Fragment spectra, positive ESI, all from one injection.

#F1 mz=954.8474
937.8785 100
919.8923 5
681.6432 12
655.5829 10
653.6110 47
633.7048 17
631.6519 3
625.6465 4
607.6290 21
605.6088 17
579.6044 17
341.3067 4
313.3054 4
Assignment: Ion formula probably C61H112NO6+. A better scan would help confirm this. Elutes at 4327 s.

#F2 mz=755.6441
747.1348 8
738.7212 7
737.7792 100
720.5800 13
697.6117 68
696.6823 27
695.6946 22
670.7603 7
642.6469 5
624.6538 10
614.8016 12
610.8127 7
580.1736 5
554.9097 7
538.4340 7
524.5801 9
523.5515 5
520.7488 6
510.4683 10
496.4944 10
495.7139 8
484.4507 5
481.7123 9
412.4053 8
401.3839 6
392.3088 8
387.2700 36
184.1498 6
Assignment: Ion formula probably C44H88N2O5P+. A better scan would help confirm this. Elutes at 4328 s.

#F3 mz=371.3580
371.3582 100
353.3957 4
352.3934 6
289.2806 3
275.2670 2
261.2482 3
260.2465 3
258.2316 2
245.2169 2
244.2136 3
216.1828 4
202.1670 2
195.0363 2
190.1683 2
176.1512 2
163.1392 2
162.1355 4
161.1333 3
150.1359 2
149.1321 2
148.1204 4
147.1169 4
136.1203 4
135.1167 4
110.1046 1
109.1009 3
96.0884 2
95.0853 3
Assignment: Fragments with one fitting formula: 161.1333 C12H17+, 149.1321 C11H17+, 147.1169 C11H15+, 135.1167 C10H15+, 109.1009 C8H13+, 95.0853 C7H11+. Elutes at 4328 s.

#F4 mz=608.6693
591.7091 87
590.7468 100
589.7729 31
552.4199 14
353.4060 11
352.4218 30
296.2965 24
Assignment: Likely inorganic or metal-containing ion. Confidence 0.80. Elutes at 4331 s.

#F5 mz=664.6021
647.7172 14
646.7712 9
608.5550 100 C42H72O2+•
607.6829 15
552.4468 15
551.4739 5
369.4404 24
Assignment: Probably CE 18:3, C45H74O2, as [M+NH4]+. A better scan would help confirm this. Confidence 0.79. Elutes at 4334 s.

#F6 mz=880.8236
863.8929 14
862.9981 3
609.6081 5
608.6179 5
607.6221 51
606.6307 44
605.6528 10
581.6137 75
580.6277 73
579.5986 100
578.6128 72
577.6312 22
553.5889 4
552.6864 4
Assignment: Ion formula probably C55H108NO6+. What was isolated is the M+2 isotope of that ion. Elutes at 4336 s.

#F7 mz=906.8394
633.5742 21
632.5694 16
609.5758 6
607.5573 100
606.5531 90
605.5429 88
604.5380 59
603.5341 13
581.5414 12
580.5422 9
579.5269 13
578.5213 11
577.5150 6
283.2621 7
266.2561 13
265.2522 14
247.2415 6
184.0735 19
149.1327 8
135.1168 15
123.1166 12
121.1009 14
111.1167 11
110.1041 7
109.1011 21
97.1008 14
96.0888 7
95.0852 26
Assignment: Ion formula probably C57H110NO6+. What was isolated is the M+2 isotope of that ion. Elutes at 4337 s.

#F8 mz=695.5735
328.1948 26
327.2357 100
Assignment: Ion formula C47H76NaO2+; adduct and structure open. A better scan would help confirm this. Much of the strong signal is not assigned to this ion. Elutes at 4341 s.

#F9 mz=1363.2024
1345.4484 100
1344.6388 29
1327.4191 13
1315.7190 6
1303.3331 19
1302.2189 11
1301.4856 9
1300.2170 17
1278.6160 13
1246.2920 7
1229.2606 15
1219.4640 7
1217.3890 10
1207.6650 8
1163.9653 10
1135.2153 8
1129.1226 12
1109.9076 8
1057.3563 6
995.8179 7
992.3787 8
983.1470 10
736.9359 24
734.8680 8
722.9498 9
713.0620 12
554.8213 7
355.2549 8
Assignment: Ion formula C94H156NO4+; adduct and structure open. Another ion of the same compound would help confirm this. Elutes at 4342 s.

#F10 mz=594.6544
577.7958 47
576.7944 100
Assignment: Ion formula probably C40H84NO+. A better scan would help confirm this. Elutes at 4344 s.

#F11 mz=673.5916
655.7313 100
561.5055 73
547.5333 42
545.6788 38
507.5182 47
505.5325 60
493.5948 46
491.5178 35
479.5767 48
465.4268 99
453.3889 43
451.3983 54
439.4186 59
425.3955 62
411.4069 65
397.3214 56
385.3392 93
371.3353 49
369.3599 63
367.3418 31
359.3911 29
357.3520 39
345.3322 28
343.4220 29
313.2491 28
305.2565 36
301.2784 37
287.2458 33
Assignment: Ion formula probably C47H77O2+. Another ion of the same compound would help confirm this. Much of the strong signal is not assigned to this ion. Elutes at 4346 s.

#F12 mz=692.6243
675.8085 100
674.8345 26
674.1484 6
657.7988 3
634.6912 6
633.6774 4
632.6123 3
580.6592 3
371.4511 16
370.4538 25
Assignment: Likely inorganic or metal-containing ion. Confidence 0.65. Elutes at 4348 s.

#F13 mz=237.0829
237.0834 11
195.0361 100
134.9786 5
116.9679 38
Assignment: Likely calcium adduct ion: CaC8H21O3S+. Confidence 0.93. Elutes at 4351 s.

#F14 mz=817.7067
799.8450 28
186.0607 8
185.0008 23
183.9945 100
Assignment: Ion formula probably C47H96N2O6P+. What was isolated is the M+2 isotope of that ion. Elutes at 4354 s.

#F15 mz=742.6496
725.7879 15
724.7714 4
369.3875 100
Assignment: Ion formula probably C51H84NO2+. A better scan would help confirm this. Much of the strong signal is not assigned to this ion. Elutes at 4357 s.

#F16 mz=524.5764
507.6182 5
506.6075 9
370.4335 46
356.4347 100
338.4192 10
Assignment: Ion formula probably C35H74NO+. Elutes at 4359 s.

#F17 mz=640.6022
626.4850 8
623.6794 70
622.7681 40
605.6525 13
604.5557 13 C43H72O+•
598.6048 4
596.7073 6
584.6189 7
582.5366 11 C40H70O2+•
580.5741 12
566.6888 4
554.8536 5
553.6304 4
543.3337 6
535.2053 5
527.8285 6
522.0707 5
512.5051 4
470.3198 6
372.2243 4
369.3601 100
355.3065 7
343.4069 6
340.2368 6
283.3232 13
255.2893 6
243.1801 4
233.2777 4
Assignment: Ion formula probably C43H78NO2+. Confidence 0.59. Elutes at 4363 s.

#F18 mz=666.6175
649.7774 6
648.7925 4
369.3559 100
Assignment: A weak lead: CE 18:2, C45H76O2, [M+NH4]+. Much of the strong signal is not assigned to this ion. Elutes at 4366 s.

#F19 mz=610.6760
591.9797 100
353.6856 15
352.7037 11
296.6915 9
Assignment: Likely inorganic or metal-containing ion. Confidence 0.80. Elutes at 4367 s.

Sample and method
Organism: Homo sapiens
Instrument: LTQ Orbitrap Velos
This injection: method: lipidomics LC-MS/MS, positive mode, HSS T3, LTQ Orbitrap Velos; treatment: mock infection (no virus); material: primary lung fibroblasts; time: 12 h
Data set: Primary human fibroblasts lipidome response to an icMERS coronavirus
